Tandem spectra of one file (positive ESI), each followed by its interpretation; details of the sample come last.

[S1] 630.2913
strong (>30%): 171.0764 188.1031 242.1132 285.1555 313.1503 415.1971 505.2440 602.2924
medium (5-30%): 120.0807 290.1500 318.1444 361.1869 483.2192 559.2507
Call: By mass alone: 171.0764 C7H11N2O3+, 120.0807 C8H10N+. Often a marker: 120.0807 (phenylalanine immonium); isomers are possible. Elutes at 9.7 min.

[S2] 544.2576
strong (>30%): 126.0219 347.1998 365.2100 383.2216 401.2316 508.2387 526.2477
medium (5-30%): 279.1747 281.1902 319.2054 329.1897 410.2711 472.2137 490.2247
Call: Likely formula C26H41NO9S ([M+H]+, ion C26H42NO9S+). Likely class: Steroids and steroid derivatives. Confidence 0.72. Elutes at 9.8 min.
Peak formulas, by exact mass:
526.2477 C26H40NO8S+
490.2247 C26H36NO6S+
472.2137 C26H34NO5S+
410.2711 C23H40NO3S+
401.2316 C24H33O5+
383.2216 C24H31O4+
365.2100 C24H29O3+
347.1998 C24H27O2+
329.1897 C24H25O+
319.2054 C23H27O+
281.1902 C20H25O+
279.1747 C20H23O+
126.0219 C2H8NO3S+

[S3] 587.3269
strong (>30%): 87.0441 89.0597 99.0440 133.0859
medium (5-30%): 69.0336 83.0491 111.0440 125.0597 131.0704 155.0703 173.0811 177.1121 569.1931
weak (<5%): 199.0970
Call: Likely formula C26H50O14 ([M+H]+, ion C26H51O14+). Confidence 0.89. Elutes at 9.8 min.
Peak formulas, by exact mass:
199.0970 C10H15O4+
177.1121 C8H17O4+
173.0811 C8H13O4+
155.0703 C8H11O3+
133.0859 C6H13O3+
131.0704 C6H11O3+
125.0597 C7H9O2+
111.0440 C6H7O2+
99.0440 C5H7O2+
89.0597 C4H9O2+
87.0441 C4H7O2+
83.0491 C5H7O+
69.0336 C4H5O+
Ranked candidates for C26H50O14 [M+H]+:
OCCOCCOCCOCCOCCOC1COC2C(OCCOCCOCCOCCOCCO)COC12 (in silico) 0.09
O=C(CCCCC(=O)OCCOCCOCCOCCOCCO)OCCOCCOCCOCCOCCO (in silico) 0.04
not listed 0.87

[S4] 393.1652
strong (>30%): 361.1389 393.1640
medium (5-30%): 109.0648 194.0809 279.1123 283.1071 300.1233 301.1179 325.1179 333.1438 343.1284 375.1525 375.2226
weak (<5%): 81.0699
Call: Likely formula C19H24N2O7 ([M+H]+, ion C19H25N2O7+). Confidence 0.85. Elutes at 9.8 min.
Peak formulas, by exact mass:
393.1640 precursor
361.1389 C18H21N2O6+
343.1284 C18H19N2O5+
333.1438 C17H21N2O5+
325.1179 C18H17N2O4+
301.1179 C16H17N2O4+
300.1233 C17H18NO4+
283.1071 C16H15N2O3+
279.1123 C17H15N2O2+
194.0809 C10H12NO3+
109.0648 C7H9O+
81.0699 C6H9+

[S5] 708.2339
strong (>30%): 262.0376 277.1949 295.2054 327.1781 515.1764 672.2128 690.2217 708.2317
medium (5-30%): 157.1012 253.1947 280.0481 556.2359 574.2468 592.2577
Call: Ranked ion formulas (unconfirmed): C42H34N3O8+ (93% of fragment height). The first would be C42H33N3O8 as [M+H]+. Under C42H34N3O8+: fragments: 690.2217 C42H32N3O7+, 672.2128 C42H30N3O6+, 592.2577 C39H34N3O3+, 515.1764 C36H23N2O2+, 157.1012 C12H13+. Neutral losses: 2 H2O to 672.2128. Elutes at 9.8 min.

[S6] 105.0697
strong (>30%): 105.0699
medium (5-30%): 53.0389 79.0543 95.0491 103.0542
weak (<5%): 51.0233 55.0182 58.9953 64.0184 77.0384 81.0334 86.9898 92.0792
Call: The ion is C8H9+. Elutes at 9.8 min.

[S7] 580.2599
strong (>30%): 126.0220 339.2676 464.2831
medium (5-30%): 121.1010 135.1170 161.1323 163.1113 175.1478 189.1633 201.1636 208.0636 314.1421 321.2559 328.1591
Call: [M+H]+ of C26H45NO9S2; best candidate, uncertain: taurodeoxycholic acid 3-sulfate, CC(CCC(=O)NCCS(=O)(=O)O)C1CCC2C3CCC4CC(OS(=O)(=O)O)CCC4(C)C3CC(O)C12C. Confidence 0.54. Elutes at 9.8 min.
Peak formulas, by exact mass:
339.2676 C24H35O+
328.1591 C12H26NO9+
314.1421 C15H24NO4S+
208.0636 C7H14NO4S+
201.1636 C15H21+
189.1633 C14H21+
175.1478 C13H19+
163.1113 C11H15O+
161.1323 C12H17+
135.1170 C10H15+
126.0220 C2H8NO3S+
121.1010 C9H13+
Ranked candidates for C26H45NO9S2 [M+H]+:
taurodeoxycholic acid 3-sulfate, CC(CCC(=O)NCCS(=O)(=O)O)C1CCC2C3CCC4CC(OS(=O)(=O)O)CCC4(C)C3CC(O)C12C 0.54
Taurochenodeoxycholic acid 7-sulfate, CC(CCC(=O)NCCS(=O)(=O)O)C1CCC2C3C(OS(=O)(=O)O)CC4CC(O)CCC4(C)C3CCC12C 0.04
not listed 0.42

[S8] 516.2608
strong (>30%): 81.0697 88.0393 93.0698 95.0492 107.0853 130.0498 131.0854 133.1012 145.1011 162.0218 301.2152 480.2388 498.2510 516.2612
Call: Neutral losses: H2O to 498.2510, 2 H2O to 480.2388. By mass alone: 145.1011 C11H13+, 133.1012 C10H13+, 131.0854 C10H11+, 130.0498 C5H8NO3+, 107.0853 C8H11+, 95.0492 C6H7O+, 93.0698 C7H9+, 88.0393 C3H6NO2+, 81.0697 C6H9+. Elutes at 9.8 min.

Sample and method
Species: Homo sapiens
Method: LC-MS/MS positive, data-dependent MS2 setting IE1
Material: meconium
Study: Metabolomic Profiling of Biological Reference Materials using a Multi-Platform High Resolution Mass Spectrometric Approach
Keywords: Metabolomics, Biofluid
